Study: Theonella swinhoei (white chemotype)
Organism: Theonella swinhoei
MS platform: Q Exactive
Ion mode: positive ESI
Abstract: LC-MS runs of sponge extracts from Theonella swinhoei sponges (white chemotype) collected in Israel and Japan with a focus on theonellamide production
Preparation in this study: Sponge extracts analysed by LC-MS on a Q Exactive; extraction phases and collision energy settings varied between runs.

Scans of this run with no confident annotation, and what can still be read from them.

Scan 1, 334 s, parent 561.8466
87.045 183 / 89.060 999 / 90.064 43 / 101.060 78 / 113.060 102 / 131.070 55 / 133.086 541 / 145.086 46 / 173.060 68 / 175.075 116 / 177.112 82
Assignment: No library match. No confident formula. Low-mass fragments fit 113.060 C6H9O2+, 101.060 C5H9O2+, 89.060 C4H9O2+, 87.045 C4H7O2+.

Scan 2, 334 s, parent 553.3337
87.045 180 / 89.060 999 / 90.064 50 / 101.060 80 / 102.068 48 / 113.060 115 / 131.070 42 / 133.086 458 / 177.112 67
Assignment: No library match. No confident formula. Low-mass fragments fit 113.060 C6H9O2+, 101.060 C5H9O2+, 89.060 C4H9O2+, 87.045 C4H7O2+.

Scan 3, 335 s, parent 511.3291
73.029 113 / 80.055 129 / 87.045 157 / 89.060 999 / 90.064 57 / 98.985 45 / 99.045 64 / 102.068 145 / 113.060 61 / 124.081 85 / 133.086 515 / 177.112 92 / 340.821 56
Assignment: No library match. No confident formula. Low-mass fragments fit 113.060 C6H9O2+, 99.045 C5H7O2+, 89.060 C4H9O2+, 87.045 C4H7O2+, 73.029 C3H5O2+.

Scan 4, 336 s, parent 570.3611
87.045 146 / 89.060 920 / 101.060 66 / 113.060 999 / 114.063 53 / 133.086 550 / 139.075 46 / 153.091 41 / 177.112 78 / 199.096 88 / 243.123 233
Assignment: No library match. No confident formula. Low-mass fragments fit 113.060 C6H9O2+, 101.060 C5H9O2+, 89.060 C4H9O2+, 87.045 C4H7O2+.

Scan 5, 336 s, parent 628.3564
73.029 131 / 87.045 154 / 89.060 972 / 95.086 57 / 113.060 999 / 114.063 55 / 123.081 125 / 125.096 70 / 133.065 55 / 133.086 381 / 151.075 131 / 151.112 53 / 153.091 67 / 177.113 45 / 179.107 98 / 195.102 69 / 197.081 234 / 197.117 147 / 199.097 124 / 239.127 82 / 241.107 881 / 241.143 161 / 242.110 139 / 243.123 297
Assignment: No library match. No confident formula. Low-mass fragments fit 125.096 C8H13O+, 123.081 C8H11O+, 113.060 C6H9O2+, 95.086 C7H11+, 89.060 C4H9O2+, 87.045 C4H7O2+, 73.029 C3H5O2+.

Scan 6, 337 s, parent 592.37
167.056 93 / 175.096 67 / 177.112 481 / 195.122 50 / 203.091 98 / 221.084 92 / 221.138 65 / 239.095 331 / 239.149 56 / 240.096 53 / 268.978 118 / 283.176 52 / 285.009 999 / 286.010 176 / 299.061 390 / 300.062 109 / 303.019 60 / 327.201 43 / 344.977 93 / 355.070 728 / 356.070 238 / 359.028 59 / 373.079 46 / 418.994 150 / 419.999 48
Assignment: Reads as siloxane background ion. Confidence 0.95.

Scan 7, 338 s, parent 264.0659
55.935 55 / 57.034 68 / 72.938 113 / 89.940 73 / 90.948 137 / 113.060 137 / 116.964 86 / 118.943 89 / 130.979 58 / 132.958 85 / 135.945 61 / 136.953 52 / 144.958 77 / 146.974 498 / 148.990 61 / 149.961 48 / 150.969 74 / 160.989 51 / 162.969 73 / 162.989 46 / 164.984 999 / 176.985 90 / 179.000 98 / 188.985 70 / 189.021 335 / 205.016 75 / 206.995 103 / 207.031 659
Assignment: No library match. No confident formula. Low-mass fragments fit 113.060 C6H9O2+, 57.034 C3H5O+.

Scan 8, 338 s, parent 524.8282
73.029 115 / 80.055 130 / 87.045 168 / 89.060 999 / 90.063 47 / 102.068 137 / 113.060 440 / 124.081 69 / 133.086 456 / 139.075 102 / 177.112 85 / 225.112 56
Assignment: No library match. No confident formula. Low-mass fragments fit 113.060 C6H9O2+, 89.060 C4H9O2+, 87.045 C4H7O2+, 73.029 C3H5O2+.
